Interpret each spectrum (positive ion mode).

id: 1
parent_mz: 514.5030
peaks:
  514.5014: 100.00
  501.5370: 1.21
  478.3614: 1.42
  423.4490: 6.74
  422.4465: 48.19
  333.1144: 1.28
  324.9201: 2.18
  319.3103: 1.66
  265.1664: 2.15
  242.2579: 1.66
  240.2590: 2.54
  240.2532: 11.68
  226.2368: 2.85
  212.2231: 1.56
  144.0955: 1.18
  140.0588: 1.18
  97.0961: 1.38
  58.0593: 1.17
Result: Unknown. It comes off at 5.0 min. CE 15.

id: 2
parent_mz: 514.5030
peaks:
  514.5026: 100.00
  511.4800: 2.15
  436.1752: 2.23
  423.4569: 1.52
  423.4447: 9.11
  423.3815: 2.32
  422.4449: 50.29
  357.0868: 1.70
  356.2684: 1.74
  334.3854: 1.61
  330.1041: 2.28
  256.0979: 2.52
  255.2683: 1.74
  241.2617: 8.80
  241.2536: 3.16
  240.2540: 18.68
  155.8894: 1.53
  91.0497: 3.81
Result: No confident match or formula. It comes off at 5.0 min. CE 15.

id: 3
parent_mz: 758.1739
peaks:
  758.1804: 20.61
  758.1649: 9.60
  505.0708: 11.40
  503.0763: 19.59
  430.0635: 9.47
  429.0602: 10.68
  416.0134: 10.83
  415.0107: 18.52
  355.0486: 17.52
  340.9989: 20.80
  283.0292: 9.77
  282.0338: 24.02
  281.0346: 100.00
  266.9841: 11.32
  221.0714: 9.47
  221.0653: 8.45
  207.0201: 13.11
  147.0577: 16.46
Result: Ranked ion formulas (unconfirmed): C42H33NO11P+ (100% of fragment height). It comes off at 5.0 min. CE 15.

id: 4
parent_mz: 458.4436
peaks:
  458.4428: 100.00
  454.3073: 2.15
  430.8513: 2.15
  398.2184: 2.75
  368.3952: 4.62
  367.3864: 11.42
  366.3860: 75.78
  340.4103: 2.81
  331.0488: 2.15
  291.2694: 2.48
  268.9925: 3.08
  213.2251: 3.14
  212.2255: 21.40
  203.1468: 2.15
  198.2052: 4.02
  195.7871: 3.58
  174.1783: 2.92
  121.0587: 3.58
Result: Ranked ion formulas (unconfirmed): C30H56N3+ (42% of fragment height). It comes off at 5.0 min. CE 15.

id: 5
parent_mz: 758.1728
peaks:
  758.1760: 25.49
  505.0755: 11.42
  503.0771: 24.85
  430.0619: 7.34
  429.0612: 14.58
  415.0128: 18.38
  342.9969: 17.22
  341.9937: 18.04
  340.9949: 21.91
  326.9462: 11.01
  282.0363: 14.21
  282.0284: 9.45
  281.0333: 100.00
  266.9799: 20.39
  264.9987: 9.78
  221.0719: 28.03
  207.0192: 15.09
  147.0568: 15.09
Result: Not annotated. It comes off at 5.1 min. CE 15.

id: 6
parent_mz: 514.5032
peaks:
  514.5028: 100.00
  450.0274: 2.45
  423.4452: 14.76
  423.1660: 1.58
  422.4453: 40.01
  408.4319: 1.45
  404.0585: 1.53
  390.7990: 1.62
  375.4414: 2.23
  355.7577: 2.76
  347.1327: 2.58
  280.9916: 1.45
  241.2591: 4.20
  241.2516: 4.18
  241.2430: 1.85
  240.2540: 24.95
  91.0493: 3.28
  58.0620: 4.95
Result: Not annotated. It comes off at 5.1 min. CE 15.

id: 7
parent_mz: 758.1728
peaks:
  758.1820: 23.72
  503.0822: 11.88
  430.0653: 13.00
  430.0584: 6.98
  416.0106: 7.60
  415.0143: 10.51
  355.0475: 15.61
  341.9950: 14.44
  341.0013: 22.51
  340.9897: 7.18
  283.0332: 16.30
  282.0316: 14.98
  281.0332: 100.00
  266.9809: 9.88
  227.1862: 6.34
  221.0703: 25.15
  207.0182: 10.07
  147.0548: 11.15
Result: No confident match or formula. It comes off at 5.2 min. CE 15.

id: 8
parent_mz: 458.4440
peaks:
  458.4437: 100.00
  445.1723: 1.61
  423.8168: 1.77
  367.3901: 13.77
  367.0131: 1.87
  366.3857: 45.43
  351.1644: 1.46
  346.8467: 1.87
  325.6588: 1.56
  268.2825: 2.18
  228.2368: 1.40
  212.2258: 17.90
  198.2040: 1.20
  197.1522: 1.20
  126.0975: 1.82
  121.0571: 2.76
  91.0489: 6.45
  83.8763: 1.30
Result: Ranked ion formulas (unconfirmed): C30H56N3+ (39% of fragment height). It comes off at 5.2 min. CE 15.

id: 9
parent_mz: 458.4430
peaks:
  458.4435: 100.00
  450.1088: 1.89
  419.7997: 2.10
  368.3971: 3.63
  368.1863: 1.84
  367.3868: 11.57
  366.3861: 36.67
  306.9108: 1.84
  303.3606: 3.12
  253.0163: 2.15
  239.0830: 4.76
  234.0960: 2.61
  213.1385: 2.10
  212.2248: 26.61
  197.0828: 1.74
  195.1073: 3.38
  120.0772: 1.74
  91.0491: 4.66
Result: Ranked ion formulas (unconfirmed): C30H56N3+ (49% of fragment height). It comes off at 5.4 min. CE 15.

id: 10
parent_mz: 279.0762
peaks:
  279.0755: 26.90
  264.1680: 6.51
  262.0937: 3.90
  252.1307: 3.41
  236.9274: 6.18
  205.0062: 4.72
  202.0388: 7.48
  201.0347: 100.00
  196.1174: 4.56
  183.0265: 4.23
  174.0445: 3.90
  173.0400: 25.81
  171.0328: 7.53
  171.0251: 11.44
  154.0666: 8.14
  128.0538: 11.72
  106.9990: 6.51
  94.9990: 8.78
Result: Ranked ion formulas (unconfirmed): C13H15N2O3S+ (75% of fragment height). It comes off at 5.4 min. CE 15.

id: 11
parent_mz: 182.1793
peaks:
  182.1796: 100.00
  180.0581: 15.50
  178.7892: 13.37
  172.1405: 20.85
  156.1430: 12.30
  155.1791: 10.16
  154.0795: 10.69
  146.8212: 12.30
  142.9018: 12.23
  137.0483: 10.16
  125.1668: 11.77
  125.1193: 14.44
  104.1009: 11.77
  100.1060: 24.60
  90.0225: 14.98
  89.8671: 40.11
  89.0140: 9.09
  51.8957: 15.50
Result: Not annotated. It comes off at 5.4 min. CE 15.

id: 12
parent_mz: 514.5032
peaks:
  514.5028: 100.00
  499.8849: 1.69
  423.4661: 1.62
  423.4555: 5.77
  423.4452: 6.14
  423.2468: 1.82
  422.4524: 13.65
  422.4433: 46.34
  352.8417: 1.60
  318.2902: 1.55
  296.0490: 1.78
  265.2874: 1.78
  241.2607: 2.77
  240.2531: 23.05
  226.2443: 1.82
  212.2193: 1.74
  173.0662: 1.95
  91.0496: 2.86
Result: Not annotated. It comes off at 5.5 min. CE 15.

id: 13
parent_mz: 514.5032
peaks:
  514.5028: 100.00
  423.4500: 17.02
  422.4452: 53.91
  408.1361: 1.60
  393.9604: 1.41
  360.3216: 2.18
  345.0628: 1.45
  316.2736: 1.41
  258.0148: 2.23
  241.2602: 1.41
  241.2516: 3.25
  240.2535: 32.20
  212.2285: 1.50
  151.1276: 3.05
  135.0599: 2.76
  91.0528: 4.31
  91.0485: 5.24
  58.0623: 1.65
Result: No annotation. It comes off at 5.5 min. CE 15.

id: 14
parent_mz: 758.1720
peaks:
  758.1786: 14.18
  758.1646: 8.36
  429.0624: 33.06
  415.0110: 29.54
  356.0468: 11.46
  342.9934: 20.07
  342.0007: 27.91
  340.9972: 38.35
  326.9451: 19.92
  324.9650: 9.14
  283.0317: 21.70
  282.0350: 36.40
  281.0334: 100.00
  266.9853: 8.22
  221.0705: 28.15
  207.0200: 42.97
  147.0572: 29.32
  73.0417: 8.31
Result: Ranked ion formulas (unconfirmed): C31H37NO19P+ (94% of fragment height). It comes off at 5.5 min. CE 15.

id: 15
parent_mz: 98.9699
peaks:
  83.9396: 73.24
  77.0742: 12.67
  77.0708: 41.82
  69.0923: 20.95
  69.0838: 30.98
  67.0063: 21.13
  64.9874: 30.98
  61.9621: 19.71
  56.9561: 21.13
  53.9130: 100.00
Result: Neutral losses: C2H7N to 53.9130. It comes off at 5.5 min. CE 15.

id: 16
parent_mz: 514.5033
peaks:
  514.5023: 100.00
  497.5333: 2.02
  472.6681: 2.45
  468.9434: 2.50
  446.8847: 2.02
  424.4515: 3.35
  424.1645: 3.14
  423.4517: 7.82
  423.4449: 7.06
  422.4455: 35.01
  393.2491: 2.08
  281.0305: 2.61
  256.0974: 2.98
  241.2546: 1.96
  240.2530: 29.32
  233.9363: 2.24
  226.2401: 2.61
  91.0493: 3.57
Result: No confident match or formula. It comes off at 5.6 min. CE 15.

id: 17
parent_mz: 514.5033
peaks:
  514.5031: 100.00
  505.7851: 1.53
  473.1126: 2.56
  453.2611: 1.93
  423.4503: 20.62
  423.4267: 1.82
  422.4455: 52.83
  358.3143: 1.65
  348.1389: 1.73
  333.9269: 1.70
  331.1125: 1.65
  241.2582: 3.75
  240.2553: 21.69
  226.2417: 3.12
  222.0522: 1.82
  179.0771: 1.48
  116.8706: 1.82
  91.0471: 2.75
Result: Unknown. It comes off at 5.7 min. CE 15.

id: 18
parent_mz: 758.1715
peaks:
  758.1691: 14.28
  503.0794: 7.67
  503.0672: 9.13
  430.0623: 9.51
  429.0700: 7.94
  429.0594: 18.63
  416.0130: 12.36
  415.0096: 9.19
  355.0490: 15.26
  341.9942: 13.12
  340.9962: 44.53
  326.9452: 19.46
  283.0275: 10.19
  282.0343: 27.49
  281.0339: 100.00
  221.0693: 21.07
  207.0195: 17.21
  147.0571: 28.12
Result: Ranked ion formulas (unconfirmed): C31H37NO19P+ (100% of fragment height). It comes off at 5.7 min. CE 15.

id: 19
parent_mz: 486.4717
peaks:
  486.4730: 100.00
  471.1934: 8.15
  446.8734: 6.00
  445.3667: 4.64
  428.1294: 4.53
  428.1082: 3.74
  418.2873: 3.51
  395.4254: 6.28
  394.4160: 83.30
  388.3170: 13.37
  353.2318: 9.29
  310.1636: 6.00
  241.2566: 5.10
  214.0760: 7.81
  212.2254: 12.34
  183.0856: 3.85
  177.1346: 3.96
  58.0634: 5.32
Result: Ranked ion formulas (unconfirmed): C33H60NO+ (31% of fragment height). Small ions: 58.0634 C3H8N+. It comes off at 5.7 min. CE 15.

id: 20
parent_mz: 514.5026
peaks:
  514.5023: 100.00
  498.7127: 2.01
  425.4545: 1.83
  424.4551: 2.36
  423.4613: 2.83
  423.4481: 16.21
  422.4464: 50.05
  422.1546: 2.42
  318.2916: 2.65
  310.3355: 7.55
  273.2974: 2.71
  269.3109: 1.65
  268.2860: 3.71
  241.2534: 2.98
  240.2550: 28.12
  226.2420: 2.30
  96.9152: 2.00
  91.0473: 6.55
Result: Unknown. It comes off at 5.9 min. CE 15.

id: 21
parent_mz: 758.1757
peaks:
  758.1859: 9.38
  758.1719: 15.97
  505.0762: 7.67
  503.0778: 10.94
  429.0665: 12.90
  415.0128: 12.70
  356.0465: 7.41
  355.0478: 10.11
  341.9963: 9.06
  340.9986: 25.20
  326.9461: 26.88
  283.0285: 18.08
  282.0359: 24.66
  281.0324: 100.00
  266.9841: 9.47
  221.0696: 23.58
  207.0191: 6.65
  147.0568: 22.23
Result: No confident match or formula. It comes off at 5.9 min. CE 15.

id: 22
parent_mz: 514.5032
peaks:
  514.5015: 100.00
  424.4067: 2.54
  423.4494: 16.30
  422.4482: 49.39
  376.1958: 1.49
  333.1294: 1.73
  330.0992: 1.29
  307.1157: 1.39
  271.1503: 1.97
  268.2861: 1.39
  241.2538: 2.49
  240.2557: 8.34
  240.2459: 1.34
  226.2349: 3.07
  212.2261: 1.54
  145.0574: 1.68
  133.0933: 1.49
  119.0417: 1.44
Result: Ranked ion formulas (unconfirmed): C35H64NO+ (46% of fragment height). It comes off at 6.0 min. CE 15.

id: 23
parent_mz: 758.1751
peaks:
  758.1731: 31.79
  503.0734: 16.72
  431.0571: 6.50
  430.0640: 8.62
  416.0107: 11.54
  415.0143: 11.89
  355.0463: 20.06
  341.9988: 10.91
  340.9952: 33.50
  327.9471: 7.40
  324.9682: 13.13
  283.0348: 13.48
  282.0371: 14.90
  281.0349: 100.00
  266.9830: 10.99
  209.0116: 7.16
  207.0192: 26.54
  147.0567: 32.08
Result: Unknown. It comes off at 6.0 min. CE 15.

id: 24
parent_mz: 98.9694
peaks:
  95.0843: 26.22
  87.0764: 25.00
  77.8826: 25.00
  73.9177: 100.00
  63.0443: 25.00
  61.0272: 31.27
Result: No confident match or formula. It comes off at 6.1 min. CE 15.

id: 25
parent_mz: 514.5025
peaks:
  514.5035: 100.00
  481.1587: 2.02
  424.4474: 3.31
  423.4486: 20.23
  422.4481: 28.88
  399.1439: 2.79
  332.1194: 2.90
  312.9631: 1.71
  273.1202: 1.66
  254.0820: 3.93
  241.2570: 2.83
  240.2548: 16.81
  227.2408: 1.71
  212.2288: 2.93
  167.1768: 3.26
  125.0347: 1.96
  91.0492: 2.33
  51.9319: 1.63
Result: Small ions: 167.1768 C12H23+. It comes off at 6.2 min. CE 15.

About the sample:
Instrument: Waters SYNAPT G2-S
